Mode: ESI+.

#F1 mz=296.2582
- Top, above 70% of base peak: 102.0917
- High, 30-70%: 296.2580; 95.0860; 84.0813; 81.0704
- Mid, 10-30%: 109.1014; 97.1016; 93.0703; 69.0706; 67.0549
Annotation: By mass alone: 109.1014 C8H13+, 102.0917 C5H12NO+. No confident formula. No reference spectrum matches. RT = 52.6 min

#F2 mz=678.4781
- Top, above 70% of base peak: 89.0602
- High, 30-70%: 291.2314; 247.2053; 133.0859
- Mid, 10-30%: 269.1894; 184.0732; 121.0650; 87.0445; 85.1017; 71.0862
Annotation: By mass alone: 133.0859 C6H13O3+, 121.0650 C8H9O+. Possible markers: 133.0859 (polyethylene glycol unit). No confident formula. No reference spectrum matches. RT = 52.6 min

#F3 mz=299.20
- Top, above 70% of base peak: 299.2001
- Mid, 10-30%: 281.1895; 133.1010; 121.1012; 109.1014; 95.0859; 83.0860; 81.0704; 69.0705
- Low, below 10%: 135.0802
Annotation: By mass alone: 135.0802 C9H11O+, 133.1010 C10H13+, 121.1012 C9H13+, 109.1014 C8H13+, 95.0859 C7H11+. No confident formula. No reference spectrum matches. RT = 52.6 min

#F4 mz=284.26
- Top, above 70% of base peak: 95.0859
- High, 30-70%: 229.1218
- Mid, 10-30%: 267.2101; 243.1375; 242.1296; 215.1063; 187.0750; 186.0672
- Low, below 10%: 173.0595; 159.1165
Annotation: By mass alone: 95.0859 C7H11+. No confident formula. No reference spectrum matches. RT = 52.6 min

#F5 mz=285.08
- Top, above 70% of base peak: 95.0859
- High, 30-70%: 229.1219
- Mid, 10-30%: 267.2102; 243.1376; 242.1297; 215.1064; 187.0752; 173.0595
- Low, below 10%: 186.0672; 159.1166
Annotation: By mass alone: 159.1166 C12H15+, 95.0859 C7H11+. No confident formula. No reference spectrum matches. RT = 52.6 min

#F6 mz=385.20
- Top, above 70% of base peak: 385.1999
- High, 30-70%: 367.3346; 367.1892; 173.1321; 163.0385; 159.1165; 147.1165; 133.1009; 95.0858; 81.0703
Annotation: By mass alone: 173.1321 C13H17+, 159.1165 C12H15+, 147.1165 C11H15+, 133.1009 C10H13+, 95.0858 C7H11+. No confident formula. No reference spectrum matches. RT = 52.6 min

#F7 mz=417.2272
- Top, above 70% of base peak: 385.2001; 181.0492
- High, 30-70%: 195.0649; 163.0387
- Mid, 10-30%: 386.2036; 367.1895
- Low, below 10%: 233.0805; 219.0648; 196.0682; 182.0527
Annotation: No confident formula. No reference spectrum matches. RT = 52.6 min

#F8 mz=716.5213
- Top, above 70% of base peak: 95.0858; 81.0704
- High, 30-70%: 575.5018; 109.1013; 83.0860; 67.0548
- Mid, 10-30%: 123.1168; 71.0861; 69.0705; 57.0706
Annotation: By mass alone: 123.1168 C9H15+, 109.1013 C8H13+, 95.0858 C7H11+. No confident formula. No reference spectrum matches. RT = 52.6 min

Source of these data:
Organism or sample type: Aspergillus wentii
Acquired on: Q Exactive
Title: FAC-MS A terreus
